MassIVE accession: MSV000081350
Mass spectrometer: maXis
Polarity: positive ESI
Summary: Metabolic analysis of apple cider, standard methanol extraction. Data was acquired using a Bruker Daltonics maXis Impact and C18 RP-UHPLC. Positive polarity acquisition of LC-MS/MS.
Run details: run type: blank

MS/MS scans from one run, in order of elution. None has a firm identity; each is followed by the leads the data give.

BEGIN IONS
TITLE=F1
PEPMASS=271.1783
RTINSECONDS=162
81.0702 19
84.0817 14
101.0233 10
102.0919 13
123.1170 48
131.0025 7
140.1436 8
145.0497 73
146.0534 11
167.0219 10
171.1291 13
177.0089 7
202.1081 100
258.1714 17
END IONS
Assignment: Small ions: 140.1436 C9H18N+, 123.1170 C9H15+, 84.0817 C5H10N+, 81.0702 C6H9+.

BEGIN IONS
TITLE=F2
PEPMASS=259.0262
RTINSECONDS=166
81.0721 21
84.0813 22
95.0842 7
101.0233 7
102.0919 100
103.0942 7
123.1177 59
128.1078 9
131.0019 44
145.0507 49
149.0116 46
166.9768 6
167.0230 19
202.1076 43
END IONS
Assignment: Likely metal adduct ion. This scan alone may not settle the call. Estimated probability 0.81.

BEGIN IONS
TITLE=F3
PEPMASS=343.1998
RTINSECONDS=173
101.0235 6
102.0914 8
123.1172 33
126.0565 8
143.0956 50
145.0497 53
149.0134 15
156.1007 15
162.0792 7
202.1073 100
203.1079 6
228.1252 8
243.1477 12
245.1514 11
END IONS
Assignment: Small ions: 123.1172 C9H15+, 101.0235 C4H5O3+.

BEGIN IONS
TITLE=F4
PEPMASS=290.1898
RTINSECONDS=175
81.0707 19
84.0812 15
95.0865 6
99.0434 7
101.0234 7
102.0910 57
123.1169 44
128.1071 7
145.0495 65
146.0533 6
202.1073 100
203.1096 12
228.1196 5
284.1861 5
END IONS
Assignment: Small ions: 123.1169 C9H15+, 95.0865 C7H11+, 84.0812 C5H10N+, 81.0707 C6H9+.

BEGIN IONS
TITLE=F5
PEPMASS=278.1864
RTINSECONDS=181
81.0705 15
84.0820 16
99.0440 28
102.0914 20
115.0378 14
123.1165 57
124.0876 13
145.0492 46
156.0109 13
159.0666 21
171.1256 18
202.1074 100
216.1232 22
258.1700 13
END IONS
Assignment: Ion formula probably C15H24N3O2+. This scan alone may not settle the call.

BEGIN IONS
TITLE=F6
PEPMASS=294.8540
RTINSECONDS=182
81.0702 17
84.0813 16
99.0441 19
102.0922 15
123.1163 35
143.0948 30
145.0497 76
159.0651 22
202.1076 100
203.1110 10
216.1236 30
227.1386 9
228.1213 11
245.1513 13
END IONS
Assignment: Small ions: 84.0813 C5H10N+, 81.0702 C6H9+.

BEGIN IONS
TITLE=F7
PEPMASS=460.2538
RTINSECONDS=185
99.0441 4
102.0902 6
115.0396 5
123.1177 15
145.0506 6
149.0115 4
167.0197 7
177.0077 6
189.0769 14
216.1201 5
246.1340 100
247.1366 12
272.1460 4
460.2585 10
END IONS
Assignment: Ion formula probably C22H38NO9+. This scan alone may not settle the call. Estimated probability 0.73.
Fragment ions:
- 99.0441: C5H7O2+
- 115.0396: C5H7O3+
- 123.1177: C9H15+
- 145.0506: C6H9O4+
- 167.0197: C4H7O7+
- 189.0769: C8H13O5+
- 246.1340: C11H20NO5+
- 460.2585: precursor

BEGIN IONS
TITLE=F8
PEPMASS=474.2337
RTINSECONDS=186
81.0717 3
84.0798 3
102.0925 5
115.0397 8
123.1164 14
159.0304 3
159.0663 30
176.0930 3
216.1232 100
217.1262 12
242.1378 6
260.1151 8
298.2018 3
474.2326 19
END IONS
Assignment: Ion formula probably C22H36NO10+. Estimated probability 0.50.
Fragment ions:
- 102.0925: C5H12NO+
- 115.0397: C5H7O3+
- 123.1164: C9H15+
- 159.0663: C7H11O4+
- 216.1232: C10H18NO4+
- 242.1378: C12H20NO4+
- 260.1151: C11H18NO6+
- 474.2326: precursor
